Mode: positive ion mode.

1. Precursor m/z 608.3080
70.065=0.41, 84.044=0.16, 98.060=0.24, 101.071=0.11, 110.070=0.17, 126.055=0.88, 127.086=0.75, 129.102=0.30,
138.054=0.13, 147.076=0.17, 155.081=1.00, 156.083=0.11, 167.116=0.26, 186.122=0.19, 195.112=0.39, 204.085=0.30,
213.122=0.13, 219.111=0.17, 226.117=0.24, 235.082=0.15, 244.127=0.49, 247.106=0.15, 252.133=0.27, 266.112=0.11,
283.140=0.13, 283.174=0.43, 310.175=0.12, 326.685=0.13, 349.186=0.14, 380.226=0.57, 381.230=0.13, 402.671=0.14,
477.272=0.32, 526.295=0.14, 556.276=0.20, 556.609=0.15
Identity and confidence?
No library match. No confident formula. By mass alone: 101.071 C4H9N2O+, 84.044 C4H6NO+, 70.065 C4H8N+. Retention time: 165 s.

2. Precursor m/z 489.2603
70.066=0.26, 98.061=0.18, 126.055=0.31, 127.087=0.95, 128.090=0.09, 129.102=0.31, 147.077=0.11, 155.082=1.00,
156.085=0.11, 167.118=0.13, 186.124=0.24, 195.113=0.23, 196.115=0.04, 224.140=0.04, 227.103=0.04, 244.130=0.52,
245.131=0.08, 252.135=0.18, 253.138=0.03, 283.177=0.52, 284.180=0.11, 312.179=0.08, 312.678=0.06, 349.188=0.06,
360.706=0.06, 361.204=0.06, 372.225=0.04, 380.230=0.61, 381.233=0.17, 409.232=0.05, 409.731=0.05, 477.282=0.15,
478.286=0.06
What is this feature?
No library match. No confident formula. By mass alone: 167.118 C9H15N2O+, 155.082 C7H11N2O2+, 147.077 C5H11N2O3+, 129.102 C6H13N2O+, 127.087 C6H11N2O+, 126.055 C6H8NO2+, 98.061 C5H8NO+, 70.066 C4H8N+. Retention time: 155 s.

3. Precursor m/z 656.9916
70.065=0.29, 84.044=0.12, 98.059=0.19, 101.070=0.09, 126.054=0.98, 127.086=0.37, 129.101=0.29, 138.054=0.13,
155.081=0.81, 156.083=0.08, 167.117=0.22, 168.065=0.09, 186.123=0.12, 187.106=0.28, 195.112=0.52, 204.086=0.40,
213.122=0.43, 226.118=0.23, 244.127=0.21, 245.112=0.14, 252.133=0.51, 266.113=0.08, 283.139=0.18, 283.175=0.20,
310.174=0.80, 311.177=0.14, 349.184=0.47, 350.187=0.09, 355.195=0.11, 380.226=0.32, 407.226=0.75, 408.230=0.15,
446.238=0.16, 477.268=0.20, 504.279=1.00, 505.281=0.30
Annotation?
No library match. No confident formula. By mass alone: 84.044 C4H6NO+, 70.065 C4H8N+. Retention time: 165 s.

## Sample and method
Species: Homo sapiens
Acquired on: maXis
Extract: methanol
Material: saliva
Treatment: before tooth brushing
Time: time point 1
Dataset: SEED - Saliva Metabolomics
